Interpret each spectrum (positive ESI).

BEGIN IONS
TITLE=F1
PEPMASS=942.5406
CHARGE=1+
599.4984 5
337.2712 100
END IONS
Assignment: Tentative composition C46H82NNaO15P+. Another ion of the same compound would help confirm this. Eluted at 8.8 min. CE 27.

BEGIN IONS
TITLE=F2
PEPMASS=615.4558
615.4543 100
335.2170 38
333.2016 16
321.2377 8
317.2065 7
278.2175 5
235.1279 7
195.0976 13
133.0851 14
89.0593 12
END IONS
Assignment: Likely formula C36H64O6 ([M+Na]+, ion C36H64NaO6+). Likely class: Fatty Acyls. Eluted at 8.9 min. CE 27.
Fragment ions: 615.4543 = precursor | 321.2377 = C18H34NaO3+ | 317.2065 = C18H30NaO3+ | 235.1279 = C12H20NaO3+ | 195.0976 = C9H16NaO3+
Structure candidates for C36H64O6 [M+Na]+, most likely first: 7% CCCCCCCCC=CCCCCCCC(OC(=O)CCCCCCCC=CCCCCCCCC(=O)O)C(=O)O | 4% 12-(12-hydroxy-2-oxooctadec-9-enoyl)oxyoctadec-9-enoic acid, CCCCCCC(O)CC=CCCCCCCC(=O)C(=O)OC(CC=CCCCCCCCC(=O)O)CCCCCC | 89% other

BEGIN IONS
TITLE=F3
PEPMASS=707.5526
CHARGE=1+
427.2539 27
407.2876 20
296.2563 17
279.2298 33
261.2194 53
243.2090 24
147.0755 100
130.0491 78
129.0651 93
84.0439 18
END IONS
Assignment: Tentative composition C41H75N2O7+. Eluted at 8.9 min. CE 27.
Fragment ions: 407.2876 = C23H39N2O4+ | 296.2563 = C18H34NO2+ | 279.2298 = C18H31O2+ | 261.2194 = C18H29O+ | 243.2090 = C18H27+ | 147.0755 = C5H11N2O3+ | 130.0491 = C5H8NO3+ | 129.0651 = C5H9N2O2+ | 84.0439 = C4H6NO+

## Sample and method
Organism or sample type: Helicoverpa armigera
MS platform: Thermo Fusion Tribrid Orbitrap
Study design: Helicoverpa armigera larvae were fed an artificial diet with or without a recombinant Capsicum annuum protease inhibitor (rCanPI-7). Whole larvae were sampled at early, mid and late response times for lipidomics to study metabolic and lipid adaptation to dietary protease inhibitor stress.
Run details: method: positive mode; material: whole larvae; time: early response (0.5-6 h); medium: artificial diet; treatment: artificial diet with rCanPI-7 protease inhibitor
Project: Metabolic and Lipidomic Trade-offs in Helicoverpa armigera: Dynamics Under Plant Protease Inhibitor-Induced Stress
